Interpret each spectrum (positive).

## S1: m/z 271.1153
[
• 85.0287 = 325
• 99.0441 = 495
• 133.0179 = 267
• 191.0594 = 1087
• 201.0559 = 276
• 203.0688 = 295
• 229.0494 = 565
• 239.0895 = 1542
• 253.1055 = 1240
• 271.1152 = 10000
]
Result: Best ion formula, uncertain: C11H20NaO6+. Estimated probability 0.79. Observed at 34 s.
Peaks:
  85.0287 = C4H5O2+ loss of C7H15NaO4
  99.0441 = C5H7O2+ loss of C6H13NaO4
  239.0895 = C10H16NaO5+ loss of CH4O
  253.1055 = C11H18NaO5+ loss of H2O
  271.1152 = precursor

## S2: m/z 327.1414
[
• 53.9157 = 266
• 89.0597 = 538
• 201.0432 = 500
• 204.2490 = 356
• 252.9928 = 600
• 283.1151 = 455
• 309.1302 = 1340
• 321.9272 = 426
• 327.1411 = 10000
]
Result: Best ion formula, uncertain: C14H24NaO7+. Estimated probability 0.68. Observed at 34 s.
Peaks:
  89.0597 = C4H9O2+
  283.1151 = C12H20NaO6+ loss of C2H4O
  309.1302 = C14H22NaO6+ loss of H2O
  327.1411 = precursor

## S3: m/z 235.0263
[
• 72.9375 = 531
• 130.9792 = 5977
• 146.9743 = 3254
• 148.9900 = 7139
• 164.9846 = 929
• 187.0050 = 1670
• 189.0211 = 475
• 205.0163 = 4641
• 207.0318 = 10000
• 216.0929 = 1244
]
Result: Reads as iron adduct ion (FeC7H15O5+). Estimated probability 0.87. Observed at 36 s.

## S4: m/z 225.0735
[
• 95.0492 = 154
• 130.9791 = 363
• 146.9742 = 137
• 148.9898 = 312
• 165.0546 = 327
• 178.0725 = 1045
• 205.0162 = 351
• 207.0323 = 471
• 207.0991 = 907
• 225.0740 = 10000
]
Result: Best ion formula, uncertain: C9H14NaO5+. This ion alone may not settle the call. Observed at 36 s.

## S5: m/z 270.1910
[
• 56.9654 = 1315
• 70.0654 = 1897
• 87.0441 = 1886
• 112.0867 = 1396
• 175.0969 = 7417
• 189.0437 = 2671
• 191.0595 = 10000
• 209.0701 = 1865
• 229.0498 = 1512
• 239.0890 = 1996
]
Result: Best ion formula, uncertain: C12H24N5O2+. This scan alone may not settle the call. Observed at 36 s.

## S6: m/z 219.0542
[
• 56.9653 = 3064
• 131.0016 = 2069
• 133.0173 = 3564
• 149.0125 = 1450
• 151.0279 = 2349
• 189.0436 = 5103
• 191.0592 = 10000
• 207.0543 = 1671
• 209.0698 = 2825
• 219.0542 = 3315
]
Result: Reads as calcium adduct ion (CaC7H15O5+). Estimated probability 0.96. Observed at 37 s.

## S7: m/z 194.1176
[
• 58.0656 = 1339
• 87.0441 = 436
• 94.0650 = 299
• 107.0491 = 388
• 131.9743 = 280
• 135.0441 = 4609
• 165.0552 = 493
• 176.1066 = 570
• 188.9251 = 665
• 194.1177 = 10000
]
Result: C11H16NO2+; most likely C11H15NO2 as [M+H]+. No structure assigned. Estimated probability 0.82. Observed at 37 s.
Peaks:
  58.0656 = C3H8N+ loss of C8H8O2
  87.0441 = C4H7O2+ loss of C7H9N
  94.0650 = C6H8N+ loss of C5H8O2
  107.0491 = C7H7O+ loss of C4H9NO
  135.0441 = C8H7O2+ loss of C3H9N
  176.1066 = C11H14NO+ loss of H2O
  194.1177 = precursor

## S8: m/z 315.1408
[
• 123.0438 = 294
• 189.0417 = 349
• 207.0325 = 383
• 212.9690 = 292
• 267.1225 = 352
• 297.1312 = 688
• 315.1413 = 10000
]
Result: Best ion formula, uncertain: C13H24NaO7+. Observed at 37 s.

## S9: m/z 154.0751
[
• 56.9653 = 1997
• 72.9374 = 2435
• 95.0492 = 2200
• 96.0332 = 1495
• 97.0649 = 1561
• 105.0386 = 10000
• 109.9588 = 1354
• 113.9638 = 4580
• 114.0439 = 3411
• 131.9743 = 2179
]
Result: Small ions: 97.0649 C6H9O+, 95.0492 C6H7O+. No confident formula. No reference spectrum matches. Observed at 37 s.

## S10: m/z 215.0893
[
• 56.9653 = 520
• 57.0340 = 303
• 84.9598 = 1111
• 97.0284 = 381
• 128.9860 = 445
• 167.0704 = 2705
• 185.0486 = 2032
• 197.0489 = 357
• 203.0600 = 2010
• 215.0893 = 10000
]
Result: Best ion formula, uncertain: C8H16NaO5+. This scan alone may not settle the call. Observed at 38 s.

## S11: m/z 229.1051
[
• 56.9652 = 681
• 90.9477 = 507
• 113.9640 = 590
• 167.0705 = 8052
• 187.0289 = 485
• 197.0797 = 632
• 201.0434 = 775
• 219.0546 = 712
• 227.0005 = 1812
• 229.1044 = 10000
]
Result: Ion formula C9H18NaO5+; adduct and structure open. This ion alone may not settle the call. Observed at 40 s.

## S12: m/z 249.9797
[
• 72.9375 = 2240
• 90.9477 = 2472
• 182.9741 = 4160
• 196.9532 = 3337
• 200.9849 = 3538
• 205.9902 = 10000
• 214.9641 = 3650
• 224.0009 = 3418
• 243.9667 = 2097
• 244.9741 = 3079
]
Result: Likely inorganic or metal-containing ion. Estimated probability 0.80. Observed at 41 s.

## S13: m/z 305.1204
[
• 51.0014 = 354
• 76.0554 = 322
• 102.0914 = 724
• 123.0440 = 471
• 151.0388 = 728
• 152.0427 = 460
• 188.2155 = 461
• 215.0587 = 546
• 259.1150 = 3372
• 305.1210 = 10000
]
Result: Losses from the precursor: CH2O2 to 259.1150. Small ions: 123.0440 C7H7O2+, 102.0914 C5H12NO+. No confident formula. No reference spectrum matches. Observed at 41 s.

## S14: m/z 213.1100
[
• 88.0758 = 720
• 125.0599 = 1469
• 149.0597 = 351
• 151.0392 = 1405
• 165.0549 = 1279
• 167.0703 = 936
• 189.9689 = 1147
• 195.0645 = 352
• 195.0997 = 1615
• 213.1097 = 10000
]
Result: Best ion formula, uncertain: C9H18NaO4+. The call may need more than this one scan. Observed at 42 s.

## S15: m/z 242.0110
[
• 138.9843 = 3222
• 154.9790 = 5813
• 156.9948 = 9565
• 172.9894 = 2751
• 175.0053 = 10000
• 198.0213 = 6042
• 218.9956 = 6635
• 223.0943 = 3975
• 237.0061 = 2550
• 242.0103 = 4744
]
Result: Reads as iron adduct ion (FeC8H12NO4+). Estimated probability 0.91. Observed at 43 s.

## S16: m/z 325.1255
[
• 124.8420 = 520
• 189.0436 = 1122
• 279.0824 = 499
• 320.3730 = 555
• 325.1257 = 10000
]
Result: Best ion formula, uncertain: C14H22NaO7+. This scan alone may not settle the call. Observed at 44 s.

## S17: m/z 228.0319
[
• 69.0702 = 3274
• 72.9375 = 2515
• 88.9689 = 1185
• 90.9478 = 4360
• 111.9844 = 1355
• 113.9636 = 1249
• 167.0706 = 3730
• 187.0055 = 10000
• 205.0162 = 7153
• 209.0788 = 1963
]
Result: Reads as iron adduct ion (FeC8H14NO3+). Estimated probability 0.83. Observed at 44 s.

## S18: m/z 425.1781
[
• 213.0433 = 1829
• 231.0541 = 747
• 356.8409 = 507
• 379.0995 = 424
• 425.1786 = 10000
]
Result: Ion formula C19H30NaO9+; adduct and structure open. This ion alone may not settle the call. Observed at 48 s.

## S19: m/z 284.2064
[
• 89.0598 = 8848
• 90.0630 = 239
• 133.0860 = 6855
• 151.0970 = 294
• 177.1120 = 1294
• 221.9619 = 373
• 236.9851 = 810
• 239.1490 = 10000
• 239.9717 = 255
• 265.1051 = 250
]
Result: [M+NH4]+ of C12H26O6; best candidate, uncertain: 3,6,9,12,15-Pentaoxaheptadecan-1-ol, CCOCCOCCOCCOCCOCCO. Class: Organooxygen compounds. Estimated probability 0.54. Observed at 48 s.
Ranked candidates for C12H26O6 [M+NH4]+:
  3,6,9,12,15-Pentaoxaheptadecan-1-ol, CCOCCOCCOCCOCCOCCO, p=0.54
  not listed, p=0.46
Peaks:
  89.0598 = C4H9O2+ loss of C8H21NO4
  133.0860 = C6H13O3+ loss of C6H17NO3
  239.1490 = C10H23O6+ loss of C2H7N

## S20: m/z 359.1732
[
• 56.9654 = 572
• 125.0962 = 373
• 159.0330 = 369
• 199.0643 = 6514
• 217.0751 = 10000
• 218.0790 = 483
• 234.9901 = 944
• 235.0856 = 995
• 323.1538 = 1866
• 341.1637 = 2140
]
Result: Losses from the precursor: H2O to 341.1637. Candidate ion formulas, none certain: C14H33O6P2+ (72% of fragment height). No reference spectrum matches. Observed at 50 s.

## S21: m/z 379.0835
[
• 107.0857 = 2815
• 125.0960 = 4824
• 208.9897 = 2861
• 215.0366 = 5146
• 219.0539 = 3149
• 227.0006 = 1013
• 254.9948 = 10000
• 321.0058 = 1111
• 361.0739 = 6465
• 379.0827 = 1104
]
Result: Losses from the precursor: H2O to 361.0739. Small ions: 125.0960 C8H13O+, 107.0857 C8H11+. No confident formula. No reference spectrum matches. Observed at 51 s.

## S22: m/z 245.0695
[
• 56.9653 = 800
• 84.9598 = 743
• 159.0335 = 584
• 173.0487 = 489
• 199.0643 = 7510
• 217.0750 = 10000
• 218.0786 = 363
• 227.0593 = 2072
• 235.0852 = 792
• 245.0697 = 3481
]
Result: Likely metal adduct ion. Estimated probability 0.85. Observed at 51 s.

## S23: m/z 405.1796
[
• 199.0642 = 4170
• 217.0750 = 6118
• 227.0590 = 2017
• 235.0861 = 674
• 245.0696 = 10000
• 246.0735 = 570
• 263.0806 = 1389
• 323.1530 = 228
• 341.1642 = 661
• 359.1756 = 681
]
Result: Candidate ion formulas, none certain: C16H29N4O6S+ (81% of fragment height). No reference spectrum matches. Observed at 52 s.

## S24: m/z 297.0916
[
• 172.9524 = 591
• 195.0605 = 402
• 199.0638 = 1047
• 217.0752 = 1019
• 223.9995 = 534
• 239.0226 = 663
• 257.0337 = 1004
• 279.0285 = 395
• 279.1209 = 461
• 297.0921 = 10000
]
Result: No confident formula. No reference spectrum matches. Observed at 52 s.

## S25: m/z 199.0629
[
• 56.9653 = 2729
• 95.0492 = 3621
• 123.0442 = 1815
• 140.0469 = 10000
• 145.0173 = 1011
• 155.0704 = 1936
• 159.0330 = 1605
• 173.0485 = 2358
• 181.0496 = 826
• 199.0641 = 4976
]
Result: Small ions: 95.0492 C6H7O+. No confident formula. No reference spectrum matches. Observed at 53 s.

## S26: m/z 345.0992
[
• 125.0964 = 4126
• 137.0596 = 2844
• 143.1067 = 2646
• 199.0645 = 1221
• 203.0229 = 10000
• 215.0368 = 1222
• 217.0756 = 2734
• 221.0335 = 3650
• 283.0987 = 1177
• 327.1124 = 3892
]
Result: Small ions: 143.1067 C8H15O2+, 125.0964 C8H13O+. No confident formula. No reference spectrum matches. Observed at 53 s.

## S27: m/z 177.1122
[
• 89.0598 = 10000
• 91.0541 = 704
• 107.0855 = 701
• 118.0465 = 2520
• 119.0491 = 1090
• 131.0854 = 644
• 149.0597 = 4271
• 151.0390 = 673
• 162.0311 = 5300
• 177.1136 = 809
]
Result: Ion formula C8H17O4+; adduct and structure open. Observed at 54 s.

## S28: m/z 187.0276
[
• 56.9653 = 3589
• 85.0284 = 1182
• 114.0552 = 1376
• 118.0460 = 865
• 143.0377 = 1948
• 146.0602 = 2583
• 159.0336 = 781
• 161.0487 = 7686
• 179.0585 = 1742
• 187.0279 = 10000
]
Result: Reads as calcium adduct ion (CaC7H10NONa+). Estimated probability 0.55. Observed at 55 s.

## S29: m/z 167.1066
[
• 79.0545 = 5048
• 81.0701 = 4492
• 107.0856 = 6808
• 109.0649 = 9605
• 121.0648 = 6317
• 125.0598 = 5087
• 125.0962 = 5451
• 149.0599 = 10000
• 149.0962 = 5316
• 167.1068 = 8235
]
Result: C10H15O2+; most likely C10H14O2 as [M+H]+. No structure assigned. Estimated probability 0.83. Observed at 56 s.
Peaks:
  79.0545 = C6H7+ loss of C4H8O2
  81.0701 = C6H9+ loss of C4H6O2
  107.0856 = C8H11+ loss of C2H4O2
  109.0649 = C7H9O+ loss of C3H6O
  121.0648 = C8H9O+ loss of C2H6O
  125.0598 = C7H9O2+ loss of C3H6
  125.0962 = C8H13O+ loss of C2H2O
  149.0962 = C10H13O+ loss of H2O
  167.1068 = precursor

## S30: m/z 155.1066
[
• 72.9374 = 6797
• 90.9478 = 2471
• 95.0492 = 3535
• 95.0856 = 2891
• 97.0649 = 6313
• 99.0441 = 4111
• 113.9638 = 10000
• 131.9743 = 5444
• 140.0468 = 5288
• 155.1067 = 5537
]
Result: C9H15O2+; most likely C9H14O2 as [M+H]+. No structure assigned. Observed at 56 s.

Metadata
Acquired on: Q Exactive
Method: C18 RP-UHPLC Q Exactive positive
Run type: blank
Dataset: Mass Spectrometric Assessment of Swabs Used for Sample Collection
Tags: Swab, metabolomics, GNPS, feces
MassIVE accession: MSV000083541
